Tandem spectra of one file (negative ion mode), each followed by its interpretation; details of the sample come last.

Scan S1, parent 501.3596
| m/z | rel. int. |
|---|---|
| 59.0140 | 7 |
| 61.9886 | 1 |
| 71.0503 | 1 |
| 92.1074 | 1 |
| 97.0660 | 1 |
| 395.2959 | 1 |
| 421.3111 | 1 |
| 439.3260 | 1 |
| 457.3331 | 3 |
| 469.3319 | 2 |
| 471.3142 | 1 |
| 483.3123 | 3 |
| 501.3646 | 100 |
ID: Fragments with one fitting formula: 97.0660 C6H9O-, 71.0503 C4H7O-, 59.0140 C2H3O2-. Collision energy 27.5.

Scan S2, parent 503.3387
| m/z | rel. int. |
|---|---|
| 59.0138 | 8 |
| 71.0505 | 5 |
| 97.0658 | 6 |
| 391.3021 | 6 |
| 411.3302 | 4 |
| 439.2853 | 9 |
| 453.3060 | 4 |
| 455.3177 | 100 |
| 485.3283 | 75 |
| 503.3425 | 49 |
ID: Tentative composition C30H47O6-. Collision energy 27.5.
Peaks: 59.0138: C2H3O2-; 71.0505: C4H7O-; 97.0658: C6H9O-; 391.3021: C28H39O- (loss of C2H8O5); 439.2853: C28H39O4- (loss of C2H8O2); 455.3177: C29H43O4- (loss of CH4O2); 485.3283: C30H45O5- (loss of H2O); 503.3425: C30H47O6- (precursor)

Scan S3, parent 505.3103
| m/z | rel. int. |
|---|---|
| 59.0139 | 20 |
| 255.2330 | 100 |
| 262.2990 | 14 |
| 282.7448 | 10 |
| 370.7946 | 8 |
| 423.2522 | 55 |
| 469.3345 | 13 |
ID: Neutral losses: HCl to 469.3345. Fragments with one fitting formula: 59.0139 C2H3O2-. Collision energy 27.5.

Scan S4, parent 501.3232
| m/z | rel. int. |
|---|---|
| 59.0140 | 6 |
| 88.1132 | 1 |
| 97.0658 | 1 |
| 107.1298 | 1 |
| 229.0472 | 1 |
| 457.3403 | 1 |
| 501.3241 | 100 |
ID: Fragments with one fitting formula: 97.0658 C6H9O-, 88.1132 C5H14N-, 59.0140 C2H3O2-. Collision energy 27.5.

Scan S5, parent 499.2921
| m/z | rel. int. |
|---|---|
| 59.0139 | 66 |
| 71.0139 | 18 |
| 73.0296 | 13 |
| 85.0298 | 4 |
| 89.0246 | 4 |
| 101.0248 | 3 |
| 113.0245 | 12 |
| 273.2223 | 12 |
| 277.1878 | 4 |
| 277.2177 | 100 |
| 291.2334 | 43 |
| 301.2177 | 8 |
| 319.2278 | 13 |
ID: Tentative composition C26H43O9-. Collision energy 27.5.
Peaks: 59.0139: C2H3O2-; 71.0139: C3H3O2-; 73.0296: C3H5O2-; 113.0245: C5H5O3-; 273.2223: C19H29O-; 277.2177: C18H29O2-; 291.2334: C19H31O2-; 301.2177: C20H29O2- (loss of C6H14O7); 319.2278: C20H31O3- (loss of C6H12O6)

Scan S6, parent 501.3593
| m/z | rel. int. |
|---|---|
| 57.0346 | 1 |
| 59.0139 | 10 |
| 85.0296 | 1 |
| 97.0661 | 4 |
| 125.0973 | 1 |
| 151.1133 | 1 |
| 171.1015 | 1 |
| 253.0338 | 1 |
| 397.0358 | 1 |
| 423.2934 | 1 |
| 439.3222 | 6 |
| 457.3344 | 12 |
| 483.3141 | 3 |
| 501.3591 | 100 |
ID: Tentative composition C31H49O5-. Collision energy 27.5.
Peaks: 57.0346: C3H5O-; 59.0139: C2H3O2-; 85.0296: C4H5O2-; 97.0661: C6H9O-; 125.0973: C8H13O-; 151.1133: C10H15O-; 439.3222: C29H43O3- (loss of C2H6O2); 501.3591: C31H49O5- (precursor)

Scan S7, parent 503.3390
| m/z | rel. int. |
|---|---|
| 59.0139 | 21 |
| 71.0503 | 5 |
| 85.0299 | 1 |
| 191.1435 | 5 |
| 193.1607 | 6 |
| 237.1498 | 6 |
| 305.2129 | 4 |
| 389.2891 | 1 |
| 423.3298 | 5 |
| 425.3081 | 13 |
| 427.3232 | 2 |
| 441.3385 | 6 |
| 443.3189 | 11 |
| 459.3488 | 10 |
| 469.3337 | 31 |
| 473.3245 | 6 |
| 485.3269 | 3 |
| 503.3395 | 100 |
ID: The ion is C30H47O6-. Collision energy 27.5.

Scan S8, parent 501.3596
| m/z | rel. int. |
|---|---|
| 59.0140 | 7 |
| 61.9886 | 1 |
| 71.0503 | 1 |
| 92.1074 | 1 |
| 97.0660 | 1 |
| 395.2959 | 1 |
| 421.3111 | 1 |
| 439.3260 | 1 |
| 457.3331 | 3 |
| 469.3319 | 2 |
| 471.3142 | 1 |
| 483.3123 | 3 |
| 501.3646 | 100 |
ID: Fragments with one fitting formula: 97.0660 C6H9O-, 71.0503 C4H7O-, 59.0140 C2H3O2-. Collision energy 27.5.

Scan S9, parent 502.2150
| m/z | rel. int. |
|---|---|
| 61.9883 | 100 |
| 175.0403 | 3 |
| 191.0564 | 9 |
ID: Tentative formulas, best first: C19H36NO14- 0.37. Collision energy 27.5.

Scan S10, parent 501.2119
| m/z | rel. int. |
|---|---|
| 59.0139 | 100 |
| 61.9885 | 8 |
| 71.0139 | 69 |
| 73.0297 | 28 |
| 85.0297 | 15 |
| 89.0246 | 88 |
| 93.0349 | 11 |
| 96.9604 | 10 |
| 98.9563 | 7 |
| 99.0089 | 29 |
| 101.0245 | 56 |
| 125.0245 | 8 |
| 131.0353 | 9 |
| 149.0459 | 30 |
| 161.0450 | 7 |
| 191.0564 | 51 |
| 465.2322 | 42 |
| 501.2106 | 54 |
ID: Tentative formulas, best first: C27H33O9- 0.57; C19H37N2O11S- 0.11. The first would be C27H34O9 as [M-H]-. Under C27H33O9-: main product ions: 191.0564 C7H11O6-, 161.0450 C6H9O5-, 149.0459 C5H9O5-, 131.0353 C5H7O4-, 125.0245 C6H5O3-, 101.0245 C4H5O3-, 99.0089 C4H3O3-, 93.0349 C6H5O-, 89.0246 C3H5O3-, 85.0297 C4H5O2-, 73.0297 C3H5O2-, 71.0139 C3H3O2-, 59.0139 C2H3O2-. Collision energy 27.5.

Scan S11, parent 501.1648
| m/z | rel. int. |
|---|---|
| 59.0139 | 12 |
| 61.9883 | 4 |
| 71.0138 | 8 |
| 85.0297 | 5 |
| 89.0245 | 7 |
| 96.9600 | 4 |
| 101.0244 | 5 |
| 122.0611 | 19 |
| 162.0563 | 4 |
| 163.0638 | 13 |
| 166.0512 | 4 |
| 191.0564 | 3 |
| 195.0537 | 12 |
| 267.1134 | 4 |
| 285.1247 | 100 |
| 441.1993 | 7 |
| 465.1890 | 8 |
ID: Likely formula C22H30N2O9 ([M+Cl]-, ion C22H30ClN2O9-). Collision energy 27.5.
Peaks: 59.0139: C2H3O2-; 71.0138: C3H3O2-; 85.0297: C4H5O2-; 89.0245: C3H5O3-; 101.0244: C4H5O3-; 122.0611: C7H8NO-; 163.0638: C6H12ClN2O-; 195.0537: C6H12ClN2O3-; 285.1247: C16H17N2O3-; 465.1890: C22H29N2O9- (loss of HCl)

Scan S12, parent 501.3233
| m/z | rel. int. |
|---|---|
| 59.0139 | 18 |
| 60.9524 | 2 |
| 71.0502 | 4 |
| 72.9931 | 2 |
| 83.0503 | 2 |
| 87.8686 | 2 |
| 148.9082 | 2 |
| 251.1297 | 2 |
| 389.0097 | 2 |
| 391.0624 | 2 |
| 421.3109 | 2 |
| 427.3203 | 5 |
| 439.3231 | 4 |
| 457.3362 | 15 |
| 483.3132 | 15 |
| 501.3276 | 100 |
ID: Neutral losses: H2O to 483.3132. Fragments with one fitting formula: 83.0503 C5H7O-, 72.9931 C2HO3-, 71.0502 C4H7O-, 59.0139 C2H3O2-. Collision energy 27.5.

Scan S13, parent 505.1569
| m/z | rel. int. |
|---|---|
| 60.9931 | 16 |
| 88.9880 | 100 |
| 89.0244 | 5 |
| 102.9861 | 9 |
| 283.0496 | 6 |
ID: Tentative formulas, best first: C22H33O9S2- 0.87. The first would be C22H34O9S2 as [M-H]-. Under C22H33O9S2-: assigned ions: 283.0496 C9H15O8S-, 102.9861 C3H3O2S-, 89.0244 C3H5O3-, 88.9880 C2HO4-, 60.9931 CHO3-. Collision energy 27.5.

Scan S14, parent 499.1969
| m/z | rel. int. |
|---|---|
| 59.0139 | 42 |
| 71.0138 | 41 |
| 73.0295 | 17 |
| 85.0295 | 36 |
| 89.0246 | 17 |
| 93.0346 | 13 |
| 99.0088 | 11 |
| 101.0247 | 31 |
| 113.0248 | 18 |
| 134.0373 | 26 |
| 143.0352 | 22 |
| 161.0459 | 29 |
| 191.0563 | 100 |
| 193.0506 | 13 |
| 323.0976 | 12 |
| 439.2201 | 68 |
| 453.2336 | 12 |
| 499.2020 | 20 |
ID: Fragments with one fitting formula: 161.0459 C6H9O5-, 143.0352 C6H7O4-, 113.0248 C5H5O3-, 101.0247 C4H5O3-, 99.0088 C4H3O3-, 93.0346 C6H5O-, 89.0246 C3H5O3-, 85.0295 C4H5O2-, 73.0295 C3H5O2-, 71.0138 C3H3O2-, 59.0139 C2H3O2-. Possible markers: 161.0459 (hexose fragment), 113.0248 (hexuronic acid or hexose fragment), 89.0246 (lactate). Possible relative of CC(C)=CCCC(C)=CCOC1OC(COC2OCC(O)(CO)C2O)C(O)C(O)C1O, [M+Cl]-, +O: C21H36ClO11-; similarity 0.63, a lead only. Collision energy 27.5.

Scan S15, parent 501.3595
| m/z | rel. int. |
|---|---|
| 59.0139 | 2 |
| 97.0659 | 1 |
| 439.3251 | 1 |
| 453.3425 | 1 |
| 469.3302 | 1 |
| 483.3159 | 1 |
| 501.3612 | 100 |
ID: Tentative composition C31H49O5-. Collision energy 27.5.
Peaks: 59.0139: C2H3O2-; 97.0659: C6H9O-; 501.3612: C31H49O5- (precursor)

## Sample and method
Study organism: Crataegus pinnatifida
Mass spectrometer: Q Exactive
Project: Reference metabolome of Crataegus pinnatifida, several tissues, redundant spectra removed
